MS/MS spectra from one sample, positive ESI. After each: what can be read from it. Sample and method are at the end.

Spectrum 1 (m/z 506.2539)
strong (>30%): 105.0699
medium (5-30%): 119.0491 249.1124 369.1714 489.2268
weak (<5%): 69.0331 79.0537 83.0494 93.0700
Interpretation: Likely formula C30H32O6 ([M+NH4]+, ion C30H36NO6+). This scan alone may not settle the call. Retention 15.3 min.
Annotated peaks: 489.2268: C30H33O6+ (loss of NH3); 249.1124: C14H17O4+; 119.0491: C8H7O+; 105.0699: C8H9+; 83.0494: C5H7O+

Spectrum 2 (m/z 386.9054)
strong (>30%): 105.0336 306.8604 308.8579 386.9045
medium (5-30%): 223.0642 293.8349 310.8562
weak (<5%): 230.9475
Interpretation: Reads as inorganic or metal-containing ion. Retention 13.7 min.

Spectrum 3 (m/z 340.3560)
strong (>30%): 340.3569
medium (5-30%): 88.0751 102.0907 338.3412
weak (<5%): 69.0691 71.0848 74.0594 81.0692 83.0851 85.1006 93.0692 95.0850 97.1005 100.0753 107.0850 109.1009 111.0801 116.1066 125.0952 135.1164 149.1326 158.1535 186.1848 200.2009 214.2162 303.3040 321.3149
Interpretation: The ion is C22H46NO+. Class: Fatty Acyls. Retention 20.2 min.
Annotated peaks: 340.3569: C22H46NO+ (precursor); 158.1535: C9H20NO+; 149.1326: C11H17+; 135.1164: C10H15+; 125.0952: C8H13O+; 116.1066: C6H14NO+; 111.0801: C7H11O+; 109.1009: C8H13+; 107.0850: C8H11+; 102.0907: C5H12NO+; 100.0753: C5H10NO+; 97.1005: C7H13+; 95.0850: C7H11+; 93.0692: C7H9+; 88.0751: C4H10NO+; 85.1006: C6H13+; 83.0851: C6H11+; 81.0692: C6H9+; 74.0594: C3H8NO+; 71.0848: C5H11+; 69.0691: C5H9+

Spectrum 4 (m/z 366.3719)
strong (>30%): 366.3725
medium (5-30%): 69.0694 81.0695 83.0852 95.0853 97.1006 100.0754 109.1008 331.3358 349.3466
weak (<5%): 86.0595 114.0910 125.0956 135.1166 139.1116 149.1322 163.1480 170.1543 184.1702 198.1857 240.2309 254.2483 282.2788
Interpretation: Likely formula C24H47NO ([M+H]+, ion C24H48NO+). Retention 20.2 min.
Annotated peaks: 366.3725: C24H48NO+ (precursor); 349.3466: C24H45O+ (loss of NH3); 331.3358: C24H43+ (loss of H2O + NH3); 282.2788: C18H36NO+ (loss of C6H12); 254.2483: C16H32NO+; 240.2309: C15H30NO+; 198.1857: C12H24NO+; 184.1702: C11H22NO+; 170.1543: C10H20NO+; 163.1480: C12H19+; 149.1322: C11H17+; 139.1116: C9H15O+; 135.1166: C10H15+; 125.0956: C8H13O+; 114.0910: C6H12NO+; 109.1008: C8H13+; 100.0754: C5H10NO+; 97.1006: C7H13+; 95.0853: C7H11+; 86.0595: C4H8NO+; 83.0852: C6H11+; 81.0695: C6H9+; 69.0694: C5H9+

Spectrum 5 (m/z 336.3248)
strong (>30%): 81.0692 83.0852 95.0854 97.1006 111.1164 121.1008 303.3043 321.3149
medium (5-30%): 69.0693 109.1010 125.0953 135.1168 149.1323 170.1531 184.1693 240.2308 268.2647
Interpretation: Tentative composition C22H42NO+. Retention 20.2 min.
Annotated peaks: 268.2647: C17H34NO+ (loss of C5H8); 240.2308: C15H30NO+ (loss of C7H12); 184.1693: C11H22NO+; 170.1531: C10H20NO+; 149.1323: C11H17+; 135.1168: C10H15+; 125.0953: C8H13O+; 121.1008: C9H13+; 111.1164: C8H15+; 109.1010: C8H13+; 97.1006: C7H13+; 95.0854: C7H11+; 83.0852: C6H11+; 81.0692: C6H9+; 69.0693: C5H9+

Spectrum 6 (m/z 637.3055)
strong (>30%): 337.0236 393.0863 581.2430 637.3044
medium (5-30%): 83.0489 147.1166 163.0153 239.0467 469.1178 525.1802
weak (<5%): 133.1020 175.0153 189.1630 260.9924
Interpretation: [M+H]+ of C33H50O8P2; best candidate, uncertain: CC(C)(C)c1ccc(OP2(=O)OCC3(CO2)COP(=O)(Oc2ccc(C(C)(C)C)cc2C(C)(C)C)OC3)c(C(C)(C)C)c1. Retention 16.8 min.
Candidates for C33H50O8P2 [M+H]+, with the chance of each: CC(C)(C)c1ccc(OP2(=O)OCC3(CO2)COP(=O)(Oc2ccc(C(C)(C)C)cc2C(C)(C)C)OC3)c(C(C)(C)C)c1, p=0.64; other, p=0.36
Annotated peaks: 637.3044: C33H51O8P2+ (precursor); 581.2430: C29H43O8P2+ (loss of C4H8); 525.1802: C25H35O8P2+; 469.1178: C21H27O8P2+; 393.0863: C15H23O8P2+; 189.1630: C14H21+; 163.0153: C5H8O4P+; 147.1166: C11H15+; 83.0489: C5H7O+

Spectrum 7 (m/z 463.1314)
strong (>30%): 207.0323 223.0637 225.0427 281.0506 299.0617
medium (5-30%): 73.0466 149.0451 167.0556 265.0198 266.9994 285.0099 297.0826 355.0707 371.1020
weak (<5%): 429.0890
Interpretation: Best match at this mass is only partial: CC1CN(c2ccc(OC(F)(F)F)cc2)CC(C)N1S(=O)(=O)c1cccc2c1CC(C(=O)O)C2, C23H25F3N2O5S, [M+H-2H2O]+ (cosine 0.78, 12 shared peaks). Retention 15.4 min.

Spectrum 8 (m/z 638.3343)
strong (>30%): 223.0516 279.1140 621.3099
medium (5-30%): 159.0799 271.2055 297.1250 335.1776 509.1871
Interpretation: Tentative composition C33H54NO7P2+. Retention 19.1 min.
Candidates for C33H50O7P2 [M+NH4]+, with the chance of each: CC(C)(C)c1ccc(OP2OCC3(CO2)COP(=O)(Oc2ccc(C(C)(C)C)cc2C(C)(C)C)OC3)c(C(C)(C)C)c1, p=0.38; other, p=0.62
Annotated peaks: 621.3099: C33H51O7P2+ (loss of NH3); 509.1871: C25H35O7P2+; 271.2055: C19H27O+; 223.0516: C11H12O3P+; 159.0799: C11H11O+

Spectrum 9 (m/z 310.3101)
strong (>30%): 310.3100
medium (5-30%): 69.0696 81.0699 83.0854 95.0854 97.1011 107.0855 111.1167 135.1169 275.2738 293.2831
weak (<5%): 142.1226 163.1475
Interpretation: Likely formula C20H39NO ([M+H]+, ion C20H40NO+). Retention 17.4 min.
Annotated peaks: 310.3100: C20H40NO+ (precursor); 293.2831: C20H37O+ (loss of NH3); 275.2738: C20H35+ (loss of H2O + NH3); 163.1475: C12H19+; 142.1226: C8H16NO+; 135.1169: C10H15+; 111.1167: C8H15+; 107.0855: C8H11+; 97.1011: C7H13+; 95.0854: C7H11+; 83.0854: C6H11+; 81.0699: C6H9+; 69.0696: C5H9+

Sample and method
Mass spectrometer: impact II
Preparation in this study: Syringe samples from corals extracted with solvent; LC-MS/MS on a Bruker impact II QTOF.
Run type: medium control
Data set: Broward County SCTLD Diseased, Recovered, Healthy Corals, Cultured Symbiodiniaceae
